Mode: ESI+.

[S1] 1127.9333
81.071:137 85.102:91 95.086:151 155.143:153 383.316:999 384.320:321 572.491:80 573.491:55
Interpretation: By mass alone: 95.086 C7H11+, 85.102 C6H13+, 81.071 C6H9+. No confident formula. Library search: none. RT = 13.0 min

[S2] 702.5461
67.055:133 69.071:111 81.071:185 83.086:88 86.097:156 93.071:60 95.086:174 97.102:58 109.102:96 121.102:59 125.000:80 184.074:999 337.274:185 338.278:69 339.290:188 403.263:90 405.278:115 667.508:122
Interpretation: Ion formula probably C39H77NO7P+. Likely class: Glycerophospholipids. Confidence 0.77. RT = 12.9 min.
Peaks:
m/z 667.508 C39H72O6P+ loss of H2O + NH3
m/z 405.278 C21H42O5P+
m/z 403.263 C21H40O5P+
m/z 339.290 C21H39O3+
m/z 337.274 C21H37O3+
m/z 125.000 C2H6O4P+
m/z 121.102 C9H13+
m/z 109.102 C8H13+
m/z 97.102 C7H13+
m/z 95.086 C7H11+
m/z 93.071 C7H9+
m/z 86.097 C5H12N+
m/z 83.086 C6H11+
m/z 81.071 C6H9+
m/z 69.071 C5H9+
m/z 67.055 C5H7+

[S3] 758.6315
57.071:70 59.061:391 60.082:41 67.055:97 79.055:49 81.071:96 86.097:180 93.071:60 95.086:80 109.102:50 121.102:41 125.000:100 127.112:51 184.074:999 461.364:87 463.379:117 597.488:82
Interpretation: By mass alone: 109.102 C8H13+, 95.086 C7H11+, 93.071 C7H9+, 86.097 C5H12N+, 81.071 C6H9+, 67.055 C5H7+, 59.061 C2H7N2+, 57.071 C4H9+. No confident formula. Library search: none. RT = 14.4 min

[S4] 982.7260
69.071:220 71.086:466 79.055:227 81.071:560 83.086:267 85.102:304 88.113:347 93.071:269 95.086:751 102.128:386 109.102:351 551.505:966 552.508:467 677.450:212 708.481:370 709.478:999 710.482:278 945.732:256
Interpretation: Ion formula probably C61H101KNO6+. This ion alone may not settle the call. Confidence 0.77. RT = 15.7 min.
Peaks:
m/z 708.481 C45H67KNO3+
m/z 551.505 C35H67O4+
m/z 109.102 C8H13+
m/z 102.128 C6H16N+
m/z 95.086 C7H11+
m/z 93.071 C7H9+
m/z 88.113 C5H14N+
m/z 85.102 C6H13+
m/z 83.086 C6H11+
m/z 81.071 C6H9+
m/z 79.055 C6H7+
m/z 71.086 C5H11+
m/z 69.071 C5H9+

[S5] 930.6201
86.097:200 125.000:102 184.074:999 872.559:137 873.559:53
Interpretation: Ion formula probably C51H90NNaO10P+. This ion alone may not settle the call. Confidence 0.60. RT = 9.8 min.
Peaks:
m/z 86.097 C5H12N+

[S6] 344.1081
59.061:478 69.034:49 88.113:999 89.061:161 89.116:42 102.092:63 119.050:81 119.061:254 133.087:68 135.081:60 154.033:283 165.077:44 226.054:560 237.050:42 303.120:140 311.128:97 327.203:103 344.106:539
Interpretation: By mass alone: 89.061 C4H9O2+, 88.113 C5H14N+, 59.061 C2H7N2+. Candidate ion formulas, none certain: C17H18N3O3S+ (85% of fragment height). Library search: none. RT = 1.8 min

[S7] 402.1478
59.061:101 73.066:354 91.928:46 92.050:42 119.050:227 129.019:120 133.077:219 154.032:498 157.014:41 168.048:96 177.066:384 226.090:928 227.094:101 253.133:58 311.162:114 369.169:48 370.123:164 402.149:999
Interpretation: [M+H]+ of C20H23N3O4S; a weak lead is COCCCOc1ccnc(CSc2nc3c(C(=O)OC)cccc3[nH]2)c1C or something close to it. Likely class: Benzimidazoles. Confidence 0.50. RT = 2.2 min.
Peaks:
m/z 402.149 C20H24N3O4S+ (precursor)
m/z 370.123 C19H20N3O3S+ loss of CH4O
m/z 311.162 C19H23N2S+ loss of CHNO4
m/z 226.090 C11H16NO2S+ loss of C9H8N2O2
m/z 177.066 C9H9N2O2+
m/z 168.048 C8H10NOS+
m/z 154.032 C7H8NOS+
m/z 133.077 C8H9N2+
m/z 129.019 C5H5O4+
m/z 119.050 C8H7O+
m/z 92.050 C6H6N+
m/z 73.066 C4H9O+
m/z 59.061 C2H7N2+

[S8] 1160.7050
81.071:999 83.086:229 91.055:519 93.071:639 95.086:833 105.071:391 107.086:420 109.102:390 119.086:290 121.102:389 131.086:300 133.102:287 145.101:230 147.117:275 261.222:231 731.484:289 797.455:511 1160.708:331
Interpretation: By mass alone: 131.086 C10H11+, 121.102 C9H13+, 109.102 C8H13+, 107.086 C8H11+, 105.071 C8H9+, 95.086 C7H11+, 93.071 C7H9+, 91.055 C7H7+, 83.086 C6H11+, 81.071 C6H9+. No confident formula. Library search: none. RT = 13.3 min

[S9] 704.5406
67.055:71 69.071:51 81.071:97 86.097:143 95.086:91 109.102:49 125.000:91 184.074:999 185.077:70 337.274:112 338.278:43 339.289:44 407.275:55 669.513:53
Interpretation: By mass alone: 95.086 C7H11+, 86.097 C5H12N+, 81.071 C6H9+, 69.071 C5H9+, 67.055 C5H7+. No confident formula. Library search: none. RT = 12.8 min

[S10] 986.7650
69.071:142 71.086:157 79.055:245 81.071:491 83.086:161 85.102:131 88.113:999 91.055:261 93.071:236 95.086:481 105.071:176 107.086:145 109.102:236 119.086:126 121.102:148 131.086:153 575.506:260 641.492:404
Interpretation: By mass alone: 121.102 C9H13+, 119.086 C9H11+, 109.102 C8H13+, 107.086 C8H11+, 105.071 C8H9+, 95.086 C7H11+, 93.071 C7H9+, 91.055 C7H7+, 88.113 C5H14N+, 85.102 C6H13+, 83.086 C6H11+, 81.071 C6H9+, 79.055 C6H7+, 71.086 C5H11+, 69.071 C5H9+. No confident formula. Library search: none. RT = 15.3 min

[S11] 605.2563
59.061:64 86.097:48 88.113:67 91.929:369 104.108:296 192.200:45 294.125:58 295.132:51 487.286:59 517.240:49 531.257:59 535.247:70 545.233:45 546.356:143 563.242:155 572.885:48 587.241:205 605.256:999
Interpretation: Losses from the precursor: C2H2O3 to 531.257. By mass alone: 104.108 C5H14NO+, 88.113 C5H14N+, 86.097 C5H12N+, 59.061 C2H7N2+. No confident formula. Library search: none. RT = 4.9 min

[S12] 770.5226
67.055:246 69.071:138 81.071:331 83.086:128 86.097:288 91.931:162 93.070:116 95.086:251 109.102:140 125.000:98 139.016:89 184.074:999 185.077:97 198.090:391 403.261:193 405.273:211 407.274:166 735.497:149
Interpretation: By mass alone: 109.102 C8H13+, 95.086 C7H11+, 93.070 C7H9+, 86.097 C5H12N+, 83.086 C6H11+, 81.071 C6H9+, 69.071 C5H9+, 67.055 C5H7+. No confident formula. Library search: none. RT = 11.9 min

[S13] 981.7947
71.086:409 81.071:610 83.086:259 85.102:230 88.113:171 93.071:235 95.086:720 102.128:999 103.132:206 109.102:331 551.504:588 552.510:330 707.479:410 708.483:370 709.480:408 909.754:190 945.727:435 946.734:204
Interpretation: By mass alone: 109.102 C8H13+, 102.128 C6H16N+, 95.086 C7H11+, 93.071 C7H9+, 88.113 C5H14N+, 85.102 C6H13+, 83.086 C6H11+, 81.071 C6H9+, 71.086 C5H11+. No confident formula. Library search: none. RT = 15.7 min

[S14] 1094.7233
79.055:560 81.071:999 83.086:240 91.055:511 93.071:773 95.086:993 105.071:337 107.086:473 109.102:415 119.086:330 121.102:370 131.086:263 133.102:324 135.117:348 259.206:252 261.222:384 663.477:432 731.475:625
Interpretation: By mass alone: 121.102 C9H13+, 119.086 C9H11+, 109.102 C8H13+, 107.086 C8H11+, 105.071 C8H9+, 95.086 C7H11+, 93.071 C7H9+, 91.055 C7H7+, 83.086 C6H11+, 81.071 C6H9+, 79.055 C6H7+. No confident formula. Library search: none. RT = 13.8 min

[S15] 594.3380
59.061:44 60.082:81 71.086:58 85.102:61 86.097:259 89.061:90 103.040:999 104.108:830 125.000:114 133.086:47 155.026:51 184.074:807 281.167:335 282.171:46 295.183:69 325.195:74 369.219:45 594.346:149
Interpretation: By mass alone: 104.108 C5H14NO+, 103.040 C4H7O3+, 89.061 C4H9O2+, 86.097 C5H12N+, 85.102 C6H13+, 71.086 C5H11+, 60.082 C3H10N+. No confident formula. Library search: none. RT = 3.9 min

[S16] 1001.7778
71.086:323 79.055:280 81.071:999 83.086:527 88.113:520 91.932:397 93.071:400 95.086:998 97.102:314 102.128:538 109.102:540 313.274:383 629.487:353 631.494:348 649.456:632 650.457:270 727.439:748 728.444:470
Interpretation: By mass alone: 109.102 C8H13+, 102.128 C6H16N+, 97.102 C7H13+, 95.086 C7H11+, 93.071 C7H9+, 88.113 C5H14N+, 83.086 C6H11+, 81.071 C6H9+, 79.055 C6H7+, 71.086 C5H11+. No confident formula. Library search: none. RT = 15.0 min

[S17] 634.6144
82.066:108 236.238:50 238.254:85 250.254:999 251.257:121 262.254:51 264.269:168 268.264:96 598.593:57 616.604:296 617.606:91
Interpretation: Likely formula C41H79NO3 ([M+H]+, ion C41H80NO3+). Likely class: Sphingolipids. Confidence 0.94. RT = 14.3 min.
Peaks:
m/z 616.604 C41H78NO2+ loss of H2O
m/z 598.593 C41H76NO+ loss of 2 H2O
m/z 268.264 C17H34NO+
m/z 264.269 C18H34N+
m/z 262.254 C18H32N+
m/z 250.254 C17H32N+
m/z 238.254 C16H32N+
m/z 236.238 C16H30N+
m/z 82.066 C5H8N+

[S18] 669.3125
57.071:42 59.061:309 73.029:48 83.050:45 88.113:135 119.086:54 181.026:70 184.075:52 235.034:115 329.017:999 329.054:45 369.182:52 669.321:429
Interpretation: By mass alone: 88.113 C5H14N+, 59.061 C2H7N2+. No confident formula. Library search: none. RT = 5.5 min

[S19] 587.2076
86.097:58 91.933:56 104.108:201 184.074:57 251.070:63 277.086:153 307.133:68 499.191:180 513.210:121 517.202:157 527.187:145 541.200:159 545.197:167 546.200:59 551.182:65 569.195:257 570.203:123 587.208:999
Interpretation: Losses from the precursor: C2H2O to 545.197, C2H4O2 to 527.187, C2H2O3 to 513.210. Candidate ion formulas, none certain: C32H31N2O9+ (87% of fragment height). The first would be C32H30N2O9 as [M+H]+. If C32H31N2O9+: fragment formulas: 569.195 C32H29N2O8+, 551.182 C32H27N2O7+, 545.197 C30H29N2O8+, 541.200 C31H29N2O7+, 527.187 C30H27N2O7+, 517.202 C29H29N2O7+, 499.191 C29H27N2O6+, 104.108 C5H14NO+, 86.097 C5H12N+. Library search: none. RT = 4.2 min

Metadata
Species: Homo sapiens
MS platform: Q-Exactive
Preparation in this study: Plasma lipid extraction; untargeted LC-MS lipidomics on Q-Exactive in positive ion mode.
Sample metadata: material: plasma; method: positive mode LC-MS, Q-Exactive; clinical group: early-stage lung cancer
Study: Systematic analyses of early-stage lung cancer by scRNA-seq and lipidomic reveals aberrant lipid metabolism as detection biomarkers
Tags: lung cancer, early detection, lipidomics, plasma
